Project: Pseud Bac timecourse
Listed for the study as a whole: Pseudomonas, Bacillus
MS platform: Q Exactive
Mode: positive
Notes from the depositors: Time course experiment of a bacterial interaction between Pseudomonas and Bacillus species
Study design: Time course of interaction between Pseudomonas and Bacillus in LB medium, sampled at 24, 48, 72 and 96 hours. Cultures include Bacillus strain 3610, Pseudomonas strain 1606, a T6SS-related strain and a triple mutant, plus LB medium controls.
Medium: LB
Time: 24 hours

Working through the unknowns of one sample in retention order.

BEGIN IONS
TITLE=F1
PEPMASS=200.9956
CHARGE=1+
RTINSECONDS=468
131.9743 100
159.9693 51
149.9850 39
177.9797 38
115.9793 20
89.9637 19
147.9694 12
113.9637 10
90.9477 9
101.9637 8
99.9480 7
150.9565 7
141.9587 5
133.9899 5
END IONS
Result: Likely inorganic or metal-containing ion.

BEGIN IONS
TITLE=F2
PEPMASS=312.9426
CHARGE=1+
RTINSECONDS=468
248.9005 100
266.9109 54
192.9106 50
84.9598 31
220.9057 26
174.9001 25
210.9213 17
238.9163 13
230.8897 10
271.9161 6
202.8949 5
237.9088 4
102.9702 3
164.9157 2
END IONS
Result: Likely inorganic or metal-containing ion.

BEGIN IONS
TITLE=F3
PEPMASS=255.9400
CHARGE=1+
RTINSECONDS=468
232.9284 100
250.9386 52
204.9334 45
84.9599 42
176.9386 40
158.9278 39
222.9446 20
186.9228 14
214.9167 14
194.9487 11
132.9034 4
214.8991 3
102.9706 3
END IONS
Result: Likely inorganic or metal-containing ion.

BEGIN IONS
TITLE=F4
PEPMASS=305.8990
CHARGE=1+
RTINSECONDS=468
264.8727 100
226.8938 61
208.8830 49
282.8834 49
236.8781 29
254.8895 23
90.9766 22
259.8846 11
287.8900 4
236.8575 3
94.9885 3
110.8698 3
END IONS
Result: Likely inorganic or metal-containing ion.

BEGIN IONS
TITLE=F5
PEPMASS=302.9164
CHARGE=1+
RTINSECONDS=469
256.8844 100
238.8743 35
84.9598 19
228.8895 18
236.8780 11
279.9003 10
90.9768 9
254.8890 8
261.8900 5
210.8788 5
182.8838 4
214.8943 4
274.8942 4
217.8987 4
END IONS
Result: Likely inorganic or metal-containing ion.

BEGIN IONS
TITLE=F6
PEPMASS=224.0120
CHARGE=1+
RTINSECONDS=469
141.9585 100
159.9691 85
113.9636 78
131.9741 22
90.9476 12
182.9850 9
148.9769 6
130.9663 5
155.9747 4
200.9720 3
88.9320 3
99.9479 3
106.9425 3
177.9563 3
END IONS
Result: Likely inorganic or metal-containing ion.

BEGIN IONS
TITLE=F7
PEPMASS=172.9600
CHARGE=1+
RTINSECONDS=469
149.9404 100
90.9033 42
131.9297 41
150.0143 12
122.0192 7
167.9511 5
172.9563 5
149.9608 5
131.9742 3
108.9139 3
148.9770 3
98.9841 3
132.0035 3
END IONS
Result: Likely inorganic or metal-containing ion.

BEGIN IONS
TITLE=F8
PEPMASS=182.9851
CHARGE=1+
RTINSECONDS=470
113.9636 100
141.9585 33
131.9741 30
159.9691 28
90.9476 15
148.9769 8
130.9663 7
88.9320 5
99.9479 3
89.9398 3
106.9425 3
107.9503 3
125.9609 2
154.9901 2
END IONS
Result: Likely inorganic or metal-containing ion.

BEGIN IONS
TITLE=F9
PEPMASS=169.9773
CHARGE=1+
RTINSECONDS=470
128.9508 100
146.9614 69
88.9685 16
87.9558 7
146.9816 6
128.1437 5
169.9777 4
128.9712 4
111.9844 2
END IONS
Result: Likely inorganic or metal-containing ion.

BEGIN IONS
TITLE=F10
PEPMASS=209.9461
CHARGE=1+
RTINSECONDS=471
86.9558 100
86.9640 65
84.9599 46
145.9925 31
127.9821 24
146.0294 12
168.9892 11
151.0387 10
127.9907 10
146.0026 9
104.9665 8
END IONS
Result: Likely inorganic or metal-containing ion.

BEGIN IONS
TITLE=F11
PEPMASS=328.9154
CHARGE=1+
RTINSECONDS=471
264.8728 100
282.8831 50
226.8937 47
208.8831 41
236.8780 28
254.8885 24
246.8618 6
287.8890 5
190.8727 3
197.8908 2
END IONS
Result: Likely inorganic or metal-containing ion.

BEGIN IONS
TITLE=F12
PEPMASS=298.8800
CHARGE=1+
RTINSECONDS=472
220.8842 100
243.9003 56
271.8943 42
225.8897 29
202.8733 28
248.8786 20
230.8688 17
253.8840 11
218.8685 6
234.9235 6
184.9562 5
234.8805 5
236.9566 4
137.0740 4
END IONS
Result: Likely inorganic or metal-containing ion.

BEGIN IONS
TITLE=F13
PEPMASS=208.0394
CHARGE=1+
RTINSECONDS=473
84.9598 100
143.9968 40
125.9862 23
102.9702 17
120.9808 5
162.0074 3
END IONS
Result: Likely calcium adduct ion: CaC7H10N3O2+.
